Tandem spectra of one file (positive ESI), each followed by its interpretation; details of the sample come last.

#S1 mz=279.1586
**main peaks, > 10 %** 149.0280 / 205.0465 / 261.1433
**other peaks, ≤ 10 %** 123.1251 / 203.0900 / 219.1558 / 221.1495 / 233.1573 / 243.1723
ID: Ion formula C16H23O4+; adduct and structure open. This scan alone may not settle the call. Much of the strong signal is not assigned to this ion. RT 433 s.

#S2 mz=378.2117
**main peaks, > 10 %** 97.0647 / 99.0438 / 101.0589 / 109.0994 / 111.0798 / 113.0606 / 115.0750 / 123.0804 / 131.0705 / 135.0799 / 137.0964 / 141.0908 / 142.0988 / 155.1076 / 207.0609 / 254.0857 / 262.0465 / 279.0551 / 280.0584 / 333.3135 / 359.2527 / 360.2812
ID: Tentative composition C17H32NO8+. This spectrum alone may not be enough to confirm it. Estimated probability 0.60. RT 433 s.

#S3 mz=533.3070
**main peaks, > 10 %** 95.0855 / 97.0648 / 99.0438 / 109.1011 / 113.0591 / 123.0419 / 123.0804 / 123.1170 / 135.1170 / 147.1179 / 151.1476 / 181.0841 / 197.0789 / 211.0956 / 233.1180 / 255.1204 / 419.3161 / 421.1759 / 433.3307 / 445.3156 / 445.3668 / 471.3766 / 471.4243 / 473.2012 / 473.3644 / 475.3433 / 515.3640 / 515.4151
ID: Tentative composition C28H46NaO8+. Estimated probability 0.75. RT 433 s.

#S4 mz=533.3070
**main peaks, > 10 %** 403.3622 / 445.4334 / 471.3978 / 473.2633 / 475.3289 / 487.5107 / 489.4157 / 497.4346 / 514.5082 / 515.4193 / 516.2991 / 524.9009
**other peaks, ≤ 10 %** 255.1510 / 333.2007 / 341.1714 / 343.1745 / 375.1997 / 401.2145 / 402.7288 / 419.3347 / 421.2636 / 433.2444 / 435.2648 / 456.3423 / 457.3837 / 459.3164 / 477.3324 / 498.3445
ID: Tentative composition C28H46NaO8+. This scan alone may not settle the call. Much of the strong signal is not assigned to this ion. RT 434 s.

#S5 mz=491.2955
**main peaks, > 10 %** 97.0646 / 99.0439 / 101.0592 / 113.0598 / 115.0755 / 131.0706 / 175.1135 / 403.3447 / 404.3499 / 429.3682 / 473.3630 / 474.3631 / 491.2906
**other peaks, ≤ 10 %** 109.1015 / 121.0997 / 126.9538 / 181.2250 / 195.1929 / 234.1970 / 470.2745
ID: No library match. No formula scored well. Low-mass fragments fit 131.0706 C6H11O3+, 115.0755 C6H11O2+, 113.0598 C6H9O2+, 99.0439 C5H7O2+, 97.0646 C6H9O+. RT 434 s.

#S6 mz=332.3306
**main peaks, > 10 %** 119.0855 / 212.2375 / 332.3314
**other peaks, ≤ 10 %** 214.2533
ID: Likely dodecyl-[(4-ethylphenyl)methyl]-dimethylazanium, CCCCCCCCCCCC[N+](C)(C)Cc1ccc(CC)cc1 or a close isomer (C23H42N, [M]+). Class: Benzene and substituted derivatives. Estimated probability 0.72. RT 435 s.
Possible structures for C23H42N [M]+ (probability): dodecyl-[(4-ethylphenyl)methyl]-dimethylazanium, CCCCCCCCCCCC[N+](C)(C)Cc1ccc(CC)cc1 72%; none of these 28%

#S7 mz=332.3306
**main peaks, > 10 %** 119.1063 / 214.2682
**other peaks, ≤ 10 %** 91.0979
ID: Ion formula C23H42N+; adduct and structure open. This scan alone may not settle the call. Much of the strong signal is not assigned to this ion. RT 436 s.

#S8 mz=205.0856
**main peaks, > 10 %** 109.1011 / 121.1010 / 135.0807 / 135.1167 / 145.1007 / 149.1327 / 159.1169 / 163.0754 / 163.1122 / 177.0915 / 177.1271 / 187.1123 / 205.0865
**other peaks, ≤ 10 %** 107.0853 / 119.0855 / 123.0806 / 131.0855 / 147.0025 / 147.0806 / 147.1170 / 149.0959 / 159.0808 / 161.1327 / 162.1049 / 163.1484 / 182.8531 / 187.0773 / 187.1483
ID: Tentative composition C12H13O3+. This scan alone may not settle the call. RT 436 s.

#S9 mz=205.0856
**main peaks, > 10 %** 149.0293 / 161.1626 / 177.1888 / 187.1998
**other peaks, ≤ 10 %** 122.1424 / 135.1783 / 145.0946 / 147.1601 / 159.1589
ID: Tentative composition C12H13O3+. This scan alone may not settle the call. Much of the strong signal is not assigned to this ion. RT 437 s.

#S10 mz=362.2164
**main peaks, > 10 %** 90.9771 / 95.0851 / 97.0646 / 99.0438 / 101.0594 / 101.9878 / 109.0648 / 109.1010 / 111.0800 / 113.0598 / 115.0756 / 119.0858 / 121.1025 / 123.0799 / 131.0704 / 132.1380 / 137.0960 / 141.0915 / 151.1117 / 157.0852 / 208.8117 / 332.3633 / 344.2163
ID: Fragments: 99.0438 C5H7O2+, 97.0646 C6H9O+. Ion C17H32NO7+, likely [M+NH4]+ of C17H28O7; structure open. Estimated probability 0.79. RT 437 s.

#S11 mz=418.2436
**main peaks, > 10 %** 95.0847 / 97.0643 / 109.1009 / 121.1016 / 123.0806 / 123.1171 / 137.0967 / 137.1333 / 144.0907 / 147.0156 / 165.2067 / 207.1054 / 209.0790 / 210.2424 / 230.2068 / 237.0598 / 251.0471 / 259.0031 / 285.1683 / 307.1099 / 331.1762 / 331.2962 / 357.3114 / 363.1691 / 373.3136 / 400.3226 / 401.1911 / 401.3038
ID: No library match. No formula scored well. Low-mass fragments fit 123.1171 C9H15+, 123.0806 C8H11O+, 121.1016 C9H13+, 109.1009 C8H13+. RT 437 s.

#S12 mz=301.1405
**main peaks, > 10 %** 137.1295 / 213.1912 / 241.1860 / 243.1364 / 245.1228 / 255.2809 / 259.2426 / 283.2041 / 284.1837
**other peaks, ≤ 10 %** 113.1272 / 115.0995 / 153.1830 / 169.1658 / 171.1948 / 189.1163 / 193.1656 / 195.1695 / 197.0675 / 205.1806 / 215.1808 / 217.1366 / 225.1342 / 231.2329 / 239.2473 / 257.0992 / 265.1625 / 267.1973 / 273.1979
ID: Ion formula C16H22NaO4+; adduct and structure open. Another ion of the same compound would help confirm this. Much of the strong signal is not assigned to this ion. RT 439 s.

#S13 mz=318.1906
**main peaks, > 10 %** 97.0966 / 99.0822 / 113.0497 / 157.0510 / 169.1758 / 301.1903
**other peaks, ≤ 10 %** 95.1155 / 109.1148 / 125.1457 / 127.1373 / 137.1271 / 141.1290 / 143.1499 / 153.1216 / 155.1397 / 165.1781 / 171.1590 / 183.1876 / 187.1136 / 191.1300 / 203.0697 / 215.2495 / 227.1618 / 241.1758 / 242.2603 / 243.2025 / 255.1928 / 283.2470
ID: Ion formula C15H28NO6+; adduct and structure open. This scan alone may not settle the call. RT 440 s.

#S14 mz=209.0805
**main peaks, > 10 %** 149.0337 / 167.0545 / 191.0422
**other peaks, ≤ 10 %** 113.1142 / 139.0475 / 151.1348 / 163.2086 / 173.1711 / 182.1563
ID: Tentative composition C11H13O4+. This scan alone may not settle the call. Much of the strong signal is not assigned to this ion. RT 441 s.

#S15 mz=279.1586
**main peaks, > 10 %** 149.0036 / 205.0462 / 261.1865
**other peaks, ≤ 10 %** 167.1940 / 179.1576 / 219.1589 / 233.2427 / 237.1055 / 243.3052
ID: Ion formula C16H23O4+; adduct and structure open. This scan alone may not settle the call. Much of the strong signal is not assigned to this ion. RT 442 s.

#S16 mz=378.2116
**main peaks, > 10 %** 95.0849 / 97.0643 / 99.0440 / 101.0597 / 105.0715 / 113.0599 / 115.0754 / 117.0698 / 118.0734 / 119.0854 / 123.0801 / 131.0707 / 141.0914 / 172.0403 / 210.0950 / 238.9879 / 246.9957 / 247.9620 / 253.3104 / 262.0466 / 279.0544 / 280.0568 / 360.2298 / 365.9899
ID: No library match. No formula scored well. Low-mass fragments fit 123.0801 C8H11O+, 119.0854 C9H11+, 117.0698 C9H9+, 115.0754 C6H11O2+, 99.0440 C5H7O2+. RT 443 s.

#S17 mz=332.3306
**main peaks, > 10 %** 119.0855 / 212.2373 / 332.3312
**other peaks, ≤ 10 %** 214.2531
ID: Likely dodecyl-[(4-ethylphenyl)methyl]-dimethylazanium, CCCCCCCCCCCC[N+](C)(C)Cc1ccc(CC)cc1 or a close isomer (C23H42N, [M]+). Class: Benzene and substituted derivatives. Estimated probability 0.72. RT 445 s.
Possible structures for C23H42N [M]+ (probability): dodecyl-[(4-ethylphenyl)methyl]-dimethylazanium, CCCCCCCCCCCC[N+](C)(C)Cc1ccc(CC)cc1 72%; none of these 28%

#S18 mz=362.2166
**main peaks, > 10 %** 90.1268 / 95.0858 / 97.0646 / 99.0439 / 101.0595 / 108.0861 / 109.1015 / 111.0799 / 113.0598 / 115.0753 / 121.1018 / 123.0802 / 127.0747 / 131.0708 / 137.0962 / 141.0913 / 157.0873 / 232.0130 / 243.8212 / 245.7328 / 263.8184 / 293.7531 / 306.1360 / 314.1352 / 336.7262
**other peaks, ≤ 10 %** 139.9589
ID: Fragment formulas: 115.0753 C6H11O2+, 113.0598 C6H9O2+, 99.0439 C5H7O2+, 97.0646 C6H9O+. Ion C17H32NO7+, likely [M+NH4]+ of C17H28O7; structure open. Estimated probability 0.78. RT 446 s.

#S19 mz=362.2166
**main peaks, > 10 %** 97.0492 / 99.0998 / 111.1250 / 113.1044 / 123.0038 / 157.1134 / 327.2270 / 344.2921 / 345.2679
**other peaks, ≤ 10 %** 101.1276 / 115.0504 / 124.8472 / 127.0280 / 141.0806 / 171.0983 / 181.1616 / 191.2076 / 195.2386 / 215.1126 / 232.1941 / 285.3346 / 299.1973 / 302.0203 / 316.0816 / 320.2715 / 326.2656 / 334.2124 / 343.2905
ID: Ion formula C17H32NO7+; adduct and structure open. This scan alone may not settle the call. Much of the strong signal is not assigned to this ion. RT 446 s.

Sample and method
Sample origin: Homo sapiens
Instrument: LTQ Orbitrap Velos
This injection: extract: chloroform/methanol lipid phase (MPLEx); treatment: mock infection (no virus); material: hepatocarcinoma cell line cells; time: 72 h; method: lipidomics LC-MS/MS positive mode, LTQ Orbitrap Velos
Title: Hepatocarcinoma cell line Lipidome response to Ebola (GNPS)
